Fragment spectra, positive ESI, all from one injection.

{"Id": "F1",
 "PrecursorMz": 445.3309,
 "data": [[105.072,14],[109.101,14,"C8H13+"],[121.100,15,"C9H13+"],[133.102,25],[135.119,18],[147.115,34,"C11H15+"],[149.130,27],[150.135,14],[153.087,13],[159.116,14,"C12H15+"],[161.134,31],[163.148,18,"C12H19+"],[165.091,14,"C10H13O2+"],[177.129,15],[189.162,13],[195.140,16],[201.164,21,"C15H21+"],[203.175,12],[207.137,12,"C13H19O2+"],[215.179,35,"C16H23+"],[221.154,19],[247.168,37,"C16H23O2+"],[261.184,16,"C17H25O2+"],[275.199,14,"C18H27O2+"],[321.255,19],[357.279,100,"C24H37O2+"],[358.280,29],[443.344,19]]}
-> Tentatively CC(CCC(=O)OCC=CCO)C1CCC2C3CCC4CC(O)CCC4(C)C3CC(O)C12C (C28H46O5, [M+H-H2O]+). Class: Steroids and steroid derivatives. Retention 10.9 min.
Structure candidates for C28H46O5 [M+H-H2O]+, most likely first: CC(CCC(=O)OCC=CCO)C1CCC2C3CCC4CC(O)CCC4(C)C3CC(O)C12C (0.58); CC(CCC(=O)OCC=CCO)C1CCC2C3C(O)CC4CC(O)CCC4(C)C3CCC12C (0.16); other (0.26)

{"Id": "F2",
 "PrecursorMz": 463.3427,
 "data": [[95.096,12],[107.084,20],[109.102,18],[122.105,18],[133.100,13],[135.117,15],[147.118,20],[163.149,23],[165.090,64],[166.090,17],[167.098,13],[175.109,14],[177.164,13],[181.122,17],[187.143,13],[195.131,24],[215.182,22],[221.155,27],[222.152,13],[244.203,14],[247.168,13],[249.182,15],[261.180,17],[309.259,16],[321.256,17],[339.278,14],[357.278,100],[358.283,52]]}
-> Ion formula C28H47O5+; adduct and structure open. Retention 10.9 min.

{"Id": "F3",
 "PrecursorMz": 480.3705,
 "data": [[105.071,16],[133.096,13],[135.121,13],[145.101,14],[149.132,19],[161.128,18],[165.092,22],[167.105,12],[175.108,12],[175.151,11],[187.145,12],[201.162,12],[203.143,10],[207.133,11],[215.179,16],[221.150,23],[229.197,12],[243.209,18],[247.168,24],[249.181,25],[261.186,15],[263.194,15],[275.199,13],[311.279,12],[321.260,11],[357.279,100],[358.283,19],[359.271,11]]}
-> Low-mass fragments fit 161.128 C7H17N2O2+, 149.132 C11H17+, 145.101 C11H13+, 133.096 C5H13N2O2+. Retention 10.9 min.

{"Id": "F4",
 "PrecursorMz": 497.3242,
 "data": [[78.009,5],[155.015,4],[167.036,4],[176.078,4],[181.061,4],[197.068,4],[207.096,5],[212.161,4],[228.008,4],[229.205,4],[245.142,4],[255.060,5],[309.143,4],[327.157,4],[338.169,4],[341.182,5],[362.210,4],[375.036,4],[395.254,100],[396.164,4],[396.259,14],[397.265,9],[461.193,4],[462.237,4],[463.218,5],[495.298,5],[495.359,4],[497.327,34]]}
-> Ion formula probably C31H45O5+. This scan alone may not settle the call. Much of the strong signal is not assigned to this ion. Retention 11.1 min.

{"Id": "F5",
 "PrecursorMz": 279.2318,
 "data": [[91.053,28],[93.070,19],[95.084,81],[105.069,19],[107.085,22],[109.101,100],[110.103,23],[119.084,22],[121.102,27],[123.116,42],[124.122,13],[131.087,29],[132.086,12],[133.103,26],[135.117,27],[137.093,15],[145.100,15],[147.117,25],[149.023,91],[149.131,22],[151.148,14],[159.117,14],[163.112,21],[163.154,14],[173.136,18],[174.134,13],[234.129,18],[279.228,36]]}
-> Ion formula C18H31O2+; adduct and structure open. Retention 11.1 min.

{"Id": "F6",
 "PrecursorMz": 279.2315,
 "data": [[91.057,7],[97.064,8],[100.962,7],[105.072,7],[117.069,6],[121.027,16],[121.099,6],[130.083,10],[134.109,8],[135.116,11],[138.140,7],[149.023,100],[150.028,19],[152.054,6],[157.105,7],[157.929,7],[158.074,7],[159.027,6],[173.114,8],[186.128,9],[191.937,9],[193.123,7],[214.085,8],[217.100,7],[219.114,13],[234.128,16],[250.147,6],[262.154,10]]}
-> Ion formula probably C18H31O2+. Much of the strong signal is not assigned to this ion. Retention 11.4 min.

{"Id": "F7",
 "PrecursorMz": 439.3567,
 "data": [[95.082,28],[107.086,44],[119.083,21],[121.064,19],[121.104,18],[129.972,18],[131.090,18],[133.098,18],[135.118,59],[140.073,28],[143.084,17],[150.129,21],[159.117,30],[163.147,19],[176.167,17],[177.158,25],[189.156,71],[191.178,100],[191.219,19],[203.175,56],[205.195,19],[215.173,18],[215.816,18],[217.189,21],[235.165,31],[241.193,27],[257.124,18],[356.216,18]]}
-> Ion formula C30H47O2+; adduct and structure open. Much of the strong signal is not assigned to this ion. Retention 11.5 min.

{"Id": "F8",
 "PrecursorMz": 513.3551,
 "data": [[126.035,4],[156.991,4],[163.154,4],[189.048,3],[189.169,4],[197.124,3],[207.136,3],[207.216,4],[223.163,3],[243.170,3],[261.185,3],[293.139,3],[305.276,3],[331.082,3],[339.199,3],[372.289,3],[383.685,3],[397.269,94,"C24H38NaO3+"],[398.274,25],[398.349,3],[399.276,8],[407.138,3],[429.401,3],[470.190,3],[496.314,3],[497.329,3],[511.336,3],[513.355,100,"precursor"]]}
-> Ion formula probably C30H50NaO5+. Retention 11.9 min.

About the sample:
Organisms in the study include: Homo sapiens, Rattus norvegicus
Mass spectrometer: maXis
Preparation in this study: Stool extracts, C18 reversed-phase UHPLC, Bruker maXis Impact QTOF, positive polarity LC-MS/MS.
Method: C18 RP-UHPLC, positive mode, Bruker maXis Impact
Material: stool
Project: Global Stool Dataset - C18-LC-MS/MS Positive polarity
